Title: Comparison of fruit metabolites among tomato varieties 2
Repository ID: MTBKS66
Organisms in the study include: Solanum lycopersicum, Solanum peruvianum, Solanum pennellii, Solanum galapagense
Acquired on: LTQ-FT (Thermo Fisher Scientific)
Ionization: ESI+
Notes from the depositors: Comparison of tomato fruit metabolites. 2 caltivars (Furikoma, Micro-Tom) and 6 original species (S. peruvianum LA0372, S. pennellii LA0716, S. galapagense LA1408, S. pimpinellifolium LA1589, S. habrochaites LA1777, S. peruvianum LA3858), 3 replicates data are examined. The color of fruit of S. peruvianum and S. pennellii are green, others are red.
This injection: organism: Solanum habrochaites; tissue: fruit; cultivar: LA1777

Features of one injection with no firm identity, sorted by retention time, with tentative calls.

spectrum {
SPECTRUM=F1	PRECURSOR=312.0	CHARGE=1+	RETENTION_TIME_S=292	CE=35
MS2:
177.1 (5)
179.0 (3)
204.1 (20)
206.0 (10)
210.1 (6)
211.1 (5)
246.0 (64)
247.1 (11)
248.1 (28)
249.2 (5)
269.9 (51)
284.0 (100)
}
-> Likely inorganic or metal-containing ion. A better scan would help confirm this.

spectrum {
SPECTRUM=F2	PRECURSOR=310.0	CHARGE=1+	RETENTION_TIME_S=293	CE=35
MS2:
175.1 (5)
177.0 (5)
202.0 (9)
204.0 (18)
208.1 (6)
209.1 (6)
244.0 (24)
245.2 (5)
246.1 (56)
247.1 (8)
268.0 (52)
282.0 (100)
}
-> Likely inorganic or metal-containing ion. A better scan would help confirm this.

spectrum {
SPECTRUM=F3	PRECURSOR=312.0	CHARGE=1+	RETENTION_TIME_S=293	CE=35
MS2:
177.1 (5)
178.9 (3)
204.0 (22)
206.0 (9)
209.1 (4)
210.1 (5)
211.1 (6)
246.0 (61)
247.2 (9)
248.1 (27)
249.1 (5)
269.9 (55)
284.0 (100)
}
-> Likely inorganic or metal-containing ion. A better scan would help confirm this.

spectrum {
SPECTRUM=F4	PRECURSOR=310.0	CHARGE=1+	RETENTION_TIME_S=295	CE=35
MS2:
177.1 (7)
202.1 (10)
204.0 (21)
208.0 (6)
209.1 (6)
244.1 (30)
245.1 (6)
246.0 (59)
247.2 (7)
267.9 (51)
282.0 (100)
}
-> Likely inorganic or metal-containing ion. A better scan would help confirm this.

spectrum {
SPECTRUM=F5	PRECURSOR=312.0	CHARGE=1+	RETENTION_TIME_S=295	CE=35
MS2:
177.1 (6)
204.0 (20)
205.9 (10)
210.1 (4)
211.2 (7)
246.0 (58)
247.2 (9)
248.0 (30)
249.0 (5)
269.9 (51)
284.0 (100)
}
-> Likely inorganic or metal-containing ion. A better scan would help confirm this.

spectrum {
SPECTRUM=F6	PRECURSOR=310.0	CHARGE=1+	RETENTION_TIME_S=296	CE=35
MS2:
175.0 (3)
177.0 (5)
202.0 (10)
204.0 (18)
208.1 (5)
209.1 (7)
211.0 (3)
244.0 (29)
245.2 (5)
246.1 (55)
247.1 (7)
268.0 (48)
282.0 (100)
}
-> Likely inorganic or metal-containing ion. A better scan would help confirm this.

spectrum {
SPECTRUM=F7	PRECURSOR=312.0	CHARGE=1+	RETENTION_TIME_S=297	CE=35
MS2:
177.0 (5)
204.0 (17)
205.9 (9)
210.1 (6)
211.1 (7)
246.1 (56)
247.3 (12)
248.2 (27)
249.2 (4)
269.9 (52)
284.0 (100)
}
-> Likely inorganic or metal-containing ion. A better scan would help confirm this.

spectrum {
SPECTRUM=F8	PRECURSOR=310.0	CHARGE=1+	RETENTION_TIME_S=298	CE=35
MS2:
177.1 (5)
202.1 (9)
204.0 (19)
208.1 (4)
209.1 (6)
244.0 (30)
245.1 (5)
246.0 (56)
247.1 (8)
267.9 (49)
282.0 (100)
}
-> Likely inorganic or metal-containing ion. A better scan would help confirm this.

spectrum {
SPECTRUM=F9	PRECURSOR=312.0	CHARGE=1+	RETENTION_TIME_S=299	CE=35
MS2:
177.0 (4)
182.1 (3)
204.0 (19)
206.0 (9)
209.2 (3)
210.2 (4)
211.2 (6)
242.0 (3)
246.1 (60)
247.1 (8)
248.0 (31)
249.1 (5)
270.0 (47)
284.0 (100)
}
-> Likely inorganic or metal-containing ion. A better scan would help confirm this.

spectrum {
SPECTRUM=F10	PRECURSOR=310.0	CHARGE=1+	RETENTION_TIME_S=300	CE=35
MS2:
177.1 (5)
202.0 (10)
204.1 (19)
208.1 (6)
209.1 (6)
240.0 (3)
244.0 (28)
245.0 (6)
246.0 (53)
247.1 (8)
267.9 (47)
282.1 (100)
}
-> Likely inorganic or metal-containing ion. A better scan would help confirm this.

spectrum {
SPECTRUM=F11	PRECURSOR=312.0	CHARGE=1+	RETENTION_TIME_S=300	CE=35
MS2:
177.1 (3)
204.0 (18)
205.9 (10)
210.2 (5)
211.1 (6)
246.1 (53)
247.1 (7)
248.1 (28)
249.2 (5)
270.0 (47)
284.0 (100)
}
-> Likely inorganic or metal-containing ion. A better scan would help confirm this.

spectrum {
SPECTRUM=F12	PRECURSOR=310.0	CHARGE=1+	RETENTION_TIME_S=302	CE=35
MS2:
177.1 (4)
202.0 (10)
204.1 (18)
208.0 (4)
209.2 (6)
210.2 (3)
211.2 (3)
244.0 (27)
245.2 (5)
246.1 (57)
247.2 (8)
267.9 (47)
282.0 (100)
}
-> Likely inorganic or metal-containing ion. A better scan would help confirm this.

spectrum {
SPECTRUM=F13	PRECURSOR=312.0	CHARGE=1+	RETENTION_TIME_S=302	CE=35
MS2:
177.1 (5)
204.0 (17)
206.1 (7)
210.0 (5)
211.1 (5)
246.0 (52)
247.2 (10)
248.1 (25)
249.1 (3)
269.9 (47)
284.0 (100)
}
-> Likely inorganic or metal-containing ion. A better scan would help confirm this.

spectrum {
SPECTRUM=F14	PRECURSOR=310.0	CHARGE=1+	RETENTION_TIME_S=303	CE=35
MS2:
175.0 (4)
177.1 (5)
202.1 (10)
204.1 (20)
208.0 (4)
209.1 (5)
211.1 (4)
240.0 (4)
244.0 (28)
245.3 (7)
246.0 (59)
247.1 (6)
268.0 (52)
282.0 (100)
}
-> Likely inorganic or metal-containing ion. A better scan would help confirm this.

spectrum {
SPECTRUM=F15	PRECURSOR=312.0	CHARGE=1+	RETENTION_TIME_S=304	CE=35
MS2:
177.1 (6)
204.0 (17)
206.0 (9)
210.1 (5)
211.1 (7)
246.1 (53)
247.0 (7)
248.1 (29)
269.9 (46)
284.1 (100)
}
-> Likely inorganic or metal-containing ion. A better scan would help confirm this.

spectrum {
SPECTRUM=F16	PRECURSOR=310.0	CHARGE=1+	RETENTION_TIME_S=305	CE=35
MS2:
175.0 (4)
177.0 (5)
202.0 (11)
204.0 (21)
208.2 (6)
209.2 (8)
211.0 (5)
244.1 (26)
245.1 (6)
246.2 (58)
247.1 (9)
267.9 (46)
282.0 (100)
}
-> Likely inorganic or metal-containing ion. A better scan would help confirm this.
